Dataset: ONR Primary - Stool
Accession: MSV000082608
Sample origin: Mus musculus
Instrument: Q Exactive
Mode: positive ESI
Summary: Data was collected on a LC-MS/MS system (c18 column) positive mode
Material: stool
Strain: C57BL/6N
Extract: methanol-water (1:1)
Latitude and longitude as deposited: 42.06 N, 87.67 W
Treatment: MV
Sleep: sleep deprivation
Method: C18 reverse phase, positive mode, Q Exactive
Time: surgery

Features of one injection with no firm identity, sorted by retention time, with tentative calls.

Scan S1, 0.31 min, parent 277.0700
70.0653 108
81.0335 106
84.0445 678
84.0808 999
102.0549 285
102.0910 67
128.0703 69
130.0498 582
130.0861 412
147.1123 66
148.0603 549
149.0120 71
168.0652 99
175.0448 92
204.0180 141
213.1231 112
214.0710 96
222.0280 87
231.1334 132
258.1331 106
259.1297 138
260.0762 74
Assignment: By mass alone: 168.0652 C8H10NO3+, 130.0861 C6H12NO2+, 130.0498 C5H8NO3+, 128.0703 C6H10NO2+, 102.0549 C4H8NO2+, 84.0808 C5H10N+, 84.0445 C4H6NO+, 81.0335 C5H5O+, 70.0653 C4H8N+.

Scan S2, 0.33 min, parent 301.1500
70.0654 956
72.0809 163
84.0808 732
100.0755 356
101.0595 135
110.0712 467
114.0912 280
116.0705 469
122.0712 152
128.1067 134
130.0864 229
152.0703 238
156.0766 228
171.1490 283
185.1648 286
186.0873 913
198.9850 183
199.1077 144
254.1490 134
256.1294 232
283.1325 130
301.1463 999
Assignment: Ranked ion formulas (unconfirmed): C12H21N4O5+ (score 0.52, explains 96%). The first would be C12H20N4O5 as [M+H]+. Under C12H21N4O5+: assigned ions: 256.1294 C11H18N3O4+, 199.1077 C9H15N2O3+, 186.0873 C7H12N3O3+, 185.1648 C10H21N2O+, 171.1490 C9H19N2O+, 156.0766 C6H10N3O2+, 152.0703 C8H10NO2+, 130.0864 C6H12NO2+, 128.1067 C7H14NO+, 122.0712 C6H8N3+, 116.0705 C5H10NO2+, 114.0912 C6H12NO+, 110.0712 C5H8N3+, 101.0595 C5H9O2+, 100.0755 C5H10NO+, 84.0808 C5H10N+, 72.0809 C4H10N+, 70.0654 C4H8N+. Mass differences fit CH3NO to 256.1294.

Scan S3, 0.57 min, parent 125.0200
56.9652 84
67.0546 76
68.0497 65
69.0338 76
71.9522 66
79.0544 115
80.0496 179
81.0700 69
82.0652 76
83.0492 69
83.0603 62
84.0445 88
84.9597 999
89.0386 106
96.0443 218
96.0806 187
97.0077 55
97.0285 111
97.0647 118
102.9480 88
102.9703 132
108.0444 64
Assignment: Reads as inorganic or metal-containing ion. A better scan would help confirm this.

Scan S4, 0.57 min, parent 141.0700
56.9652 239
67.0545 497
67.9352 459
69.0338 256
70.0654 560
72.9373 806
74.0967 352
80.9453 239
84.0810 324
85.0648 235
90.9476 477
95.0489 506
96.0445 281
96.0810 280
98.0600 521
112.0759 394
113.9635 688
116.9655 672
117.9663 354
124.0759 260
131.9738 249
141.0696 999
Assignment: Unknown.

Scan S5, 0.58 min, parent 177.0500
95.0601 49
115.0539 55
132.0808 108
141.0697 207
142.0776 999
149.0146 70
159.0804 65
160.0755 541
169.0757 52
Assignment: Unassigned.

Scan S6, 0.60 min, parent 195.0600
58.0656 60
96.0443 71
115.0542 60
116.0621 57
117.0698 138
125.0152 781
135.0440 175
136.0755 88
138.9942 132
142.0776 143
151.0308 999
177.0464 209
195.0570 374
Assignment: By mass alone: 136.0755 C8H10NO+, 117.0698 C9H9+, 115.0542 C9H7+, 96.0443 C5H6NO+.

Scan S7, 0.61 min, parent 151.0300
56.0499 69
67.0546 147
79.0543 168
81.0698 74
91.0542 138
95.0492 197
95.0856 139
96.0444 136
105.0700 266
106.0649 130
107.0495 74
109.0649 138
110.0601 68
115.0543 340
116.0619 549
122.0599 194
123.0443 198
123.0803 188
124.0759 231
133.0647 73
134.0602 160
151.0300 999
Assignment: Mass differences fit HCl to 115.0543. By mass alone: 115.0543 C9H7+, 91.0542 C7H7+.

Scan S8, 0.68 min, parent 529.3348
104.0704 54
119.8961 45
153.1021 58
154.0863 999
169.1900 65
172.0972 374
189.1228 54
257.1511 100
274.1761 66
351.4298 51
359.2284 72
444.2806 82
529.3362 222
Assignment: By mass alone: 172.0972 C8H14NO3+, 154.0863 C8H12NO2+, 153.1021 C8H13N2O+, 104.0704 C4H10NO2+.
